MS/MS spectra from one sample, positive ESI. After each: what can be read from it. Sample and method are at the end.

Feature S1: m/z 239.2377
95.086 100 C7H11+ loss of C9H20O
81.069 75 C6H9+ loss of C10H22O
123.115 43
239.235 41 C16H31O+ (precursor)
85.099 22
109.101 22 C8H13+ loss of C8H18O
99.085 18
125.132 18 C9H17+ loss of C7H14O
137.134 16
210.935 15
83.085 14 C6H11+ loss of C10H20O
111.014 14
96.088 13
99.117 13 C7H15+ loss of C9H16O
139.149 12
197.975 12
168.987 12
156.990 10
112.130 10
113.131 10
79.052 9
115.961 9
97.102 8 C7H13+ loss of C9H18O
205.167 8
155.923 7
196.973 6
141.153 5
156.893 5
C16H31O+; most likely C16H32O2 as [M+H-H2O]+. No structure assigned. Likely class: Fatty Acyls. This scan alone may not settle the call. RT 639 s.
Possible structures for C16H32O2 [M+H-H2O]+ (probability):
  Palmitic acid, CCCCCCCCCCCCCCCC(=O)O, p=0.42
  2,3-dimethyltetradecanoic acid, CCCCCCCCCCCC(C)C(C)C(=O)O, p=0.03
  other, p=0.55

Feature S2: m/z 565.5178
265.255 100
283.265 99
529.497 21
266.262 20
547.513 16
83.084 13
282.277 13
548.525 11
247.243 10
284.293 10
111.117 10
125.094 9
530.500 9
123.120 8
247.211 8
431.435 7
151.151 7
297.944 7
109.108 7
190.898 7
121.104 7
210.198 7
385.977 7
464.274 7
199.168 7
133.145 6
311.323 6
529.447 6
Tentative composition C36H69O4+. RT 651 s.

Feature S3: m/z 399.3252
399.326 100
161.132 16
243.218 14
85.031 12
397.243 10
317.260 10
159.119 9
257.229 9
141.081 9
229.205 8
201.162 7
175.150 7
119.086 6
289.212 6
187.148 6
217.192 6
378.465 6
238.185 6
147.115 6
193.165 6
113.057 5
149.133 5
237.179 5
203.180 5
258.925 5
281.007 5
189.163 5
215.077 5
Low-mass fragments fit 149.133 C11H17+, 119.086 C9H11+. RT 522 s.

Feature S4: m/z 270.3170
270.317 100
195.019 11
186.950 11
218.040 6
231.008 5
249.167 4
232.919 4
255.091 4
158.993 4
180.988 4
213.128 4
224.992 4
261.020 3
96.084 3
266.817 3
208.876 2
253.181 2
Tentative composition C18H40N+. This scan alone may not settle the call. RT 552 s.

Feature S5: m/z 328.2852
90.055 100 C3H8NO2+
328.286 47 C19H38NO3+ (precursor)
177.005 19
239.236 18 C16H31O+ loss of C3H7NO2
95.084 15
91.056 14
85.101 13 C6H13+
123.080 11 C8H11O+
292.148 10
269.898 10
234.867 9
279.094 9
109.099 9
271.092 9
214.169 8
218.864 8
255.923 8
304.153 8
220.873 8
81.954 7
95.949 7
310.257 7
277.203 7
296.855 7
309.254 7
233.889 7
326.378 7
261.903 7
[M+H]+ of C19H37NO3; a weak lead is Ala-C16:0, CCCCCCCCCCCCCCCC(=O)NC(C)C(=O)O or something close to it. Likely class: Carboxylic acids and derivatives. RT 586 s.
Possible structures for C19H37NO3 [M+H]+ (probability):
  Ala-C16:0, CCCCCCCCCCCCCCCC(=O)NC(C)C(=O)O, p=0.45
  other, p=0.55

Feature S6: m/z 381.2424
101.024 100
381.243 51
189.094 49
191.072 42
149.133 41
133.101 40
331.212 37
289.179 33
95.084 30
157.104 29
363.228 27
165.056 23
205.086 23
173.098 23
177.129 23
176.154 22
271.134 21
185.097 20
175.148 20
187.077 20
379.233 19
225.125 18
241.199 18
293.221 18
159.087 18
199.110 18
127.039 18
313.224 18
Tentative composition C25H33O3+. RT 641 s.

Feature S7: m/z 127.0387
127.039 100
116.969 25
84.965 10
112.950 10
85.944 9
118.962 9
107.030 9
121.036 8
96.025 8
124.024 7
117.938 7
Tentative composition C6H7O3+. This scan alone may not settle the call. RT 574 s.

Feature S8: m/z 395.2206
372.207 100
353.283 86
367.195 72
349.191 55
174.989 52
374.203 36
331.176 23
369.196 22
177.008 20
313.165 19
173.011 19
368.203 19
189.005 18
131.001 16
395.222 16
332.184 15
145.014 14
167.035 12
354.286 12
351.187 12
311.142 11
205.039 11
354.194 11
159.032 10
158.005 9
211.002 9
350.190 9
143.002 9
Reads as iron adduct ion (FeC17H38N3O2Na+). RT 639 s.

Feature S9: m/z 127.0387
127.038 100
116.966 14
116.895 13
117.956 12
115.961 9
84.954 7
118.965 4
Tentative composition C6H7O3+. This scan alone may not settle the call. RT 627 s.

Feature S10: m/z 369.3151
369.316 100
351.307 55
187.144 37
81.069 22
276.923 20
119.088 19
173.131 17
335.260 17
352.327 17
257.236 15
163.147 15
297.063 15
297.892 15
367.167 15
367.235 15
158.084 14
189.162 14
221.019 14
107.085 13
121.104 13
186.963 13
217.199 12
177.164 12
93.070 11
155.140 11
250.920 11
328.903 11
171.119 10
Tentative composition C26H41O+. Another ion of the same compound would help confirm this. Some main peaks are unassigned, so the spectrum may be mixed. RT 531 s.

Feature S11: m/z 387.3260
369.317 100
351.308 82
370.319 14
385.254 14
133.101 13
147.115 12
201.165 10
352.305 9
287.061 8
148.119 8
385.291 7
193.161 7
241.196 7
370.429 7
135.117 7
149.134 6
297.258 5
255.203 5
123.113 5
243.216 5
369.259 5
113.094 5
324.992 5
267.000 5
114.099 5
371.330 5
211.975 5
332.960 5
C26H43O2+; most likely C26H42O2 as [M+H]+. No structure assigned. RT 531 s.

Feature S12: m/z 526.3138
184.073 100 C5H15NO4P+
341.307 58 C21H41O3+ loss of C3H8NO6P
524.370 50
526.308 21
421.272 14 C21H42O6P+ loss of C3H7NO3
106.050 12 C3H8NO3+
508.306 10 C24H47NO8P+ loss of H2O
342.307 9
88.041 8
125.000 7 C2H6O4P+
173.022 6 C3H10O6P+
155.013 5
104.106 5
186.015 4
Probably LPS 18:0, C24H48NO9P, as [M+H]+. RT 537 s.

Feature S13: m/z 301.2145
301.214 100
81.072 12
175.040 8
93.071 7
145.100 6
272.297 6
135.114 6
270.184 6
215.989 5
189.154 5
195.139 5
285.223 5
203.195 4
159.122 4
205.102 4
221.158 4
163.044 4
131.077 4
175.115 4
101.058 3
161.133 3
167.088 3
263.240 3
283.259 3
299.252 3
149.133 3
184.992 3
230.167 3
Composition C18H30NaO2+; not identified further. Another ion of the same compound would help confirm this. RT 583 s.

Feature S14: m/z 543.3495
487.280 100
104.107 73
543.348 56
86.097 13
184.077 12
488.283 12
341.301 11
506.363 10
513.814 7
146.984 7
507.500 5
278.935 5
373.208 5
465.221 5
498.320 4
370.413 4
Low-mass fragments fit 104.107 C5H14NO+, 86.097 C5H12N+. RT 543 s.

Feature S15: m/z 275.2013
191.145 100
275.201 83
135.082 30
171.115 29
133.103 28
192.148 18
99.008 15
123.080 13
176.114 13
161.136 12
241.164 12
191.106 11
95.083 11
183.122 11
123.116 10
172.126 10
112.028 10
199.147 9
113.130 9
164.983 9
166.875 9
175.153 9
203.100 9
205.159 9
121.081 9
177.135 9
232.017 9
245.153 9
Composition C18H27O2+; not identified further. This scan alone may not settle the call. RT 511 s.

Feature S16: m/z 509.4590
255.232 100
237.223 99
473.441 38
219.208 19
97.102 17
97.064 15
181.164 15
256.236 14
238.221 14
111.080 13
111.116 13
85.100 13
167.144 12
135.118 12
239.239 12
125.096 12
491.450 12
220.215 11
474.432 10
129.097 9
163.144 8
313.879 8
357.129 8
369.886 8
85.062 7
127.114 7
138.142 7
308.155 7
Possibly a dimer of the ion at 255.232. Low-mass fragments fit 167.144 C11H19O+, 163.144 C7H19N2O2+, 97.102 C7H13+. RT 598 s.

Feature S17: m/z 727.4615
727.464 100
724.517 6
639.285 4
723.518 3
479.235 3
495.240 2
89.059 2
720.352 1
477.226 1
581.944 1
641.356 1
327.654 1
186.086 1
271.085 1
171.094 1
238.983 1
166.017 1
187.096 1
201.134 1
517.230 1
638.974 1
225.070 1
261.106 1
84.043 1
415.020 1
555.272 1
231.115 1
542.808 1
Tentative composition C37H68NaO12+. Another ion of the same compound would help confirm this. RT 535 s.

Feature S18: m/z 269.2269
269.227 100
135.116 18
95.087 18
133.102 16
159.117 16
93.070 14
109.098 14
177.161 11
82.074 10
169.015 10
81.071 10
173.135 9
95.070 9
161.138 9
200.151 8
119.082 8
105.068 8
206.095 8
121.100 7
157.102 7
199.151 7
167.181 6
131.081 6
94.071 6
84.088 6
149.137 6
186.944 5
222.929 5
Composition C20H29+; not identified further. RT 600 s.

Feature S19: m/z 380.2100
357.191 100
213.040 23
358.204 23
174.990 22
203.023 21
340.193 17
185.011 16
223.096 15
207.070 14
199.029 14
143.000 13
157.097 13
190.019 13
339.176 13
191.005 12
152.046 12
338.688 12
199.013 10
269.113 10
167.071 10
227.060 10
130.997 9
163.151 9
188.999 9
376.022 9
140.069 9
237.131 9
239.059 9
Low-mass fragments fit 167.071 C9H11O3+. RT 653 s.

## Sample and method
Source: Mus musculus
Mass spectrometer: maXis
Material: liver
Treatment: saline, Streptococcus
Dataset: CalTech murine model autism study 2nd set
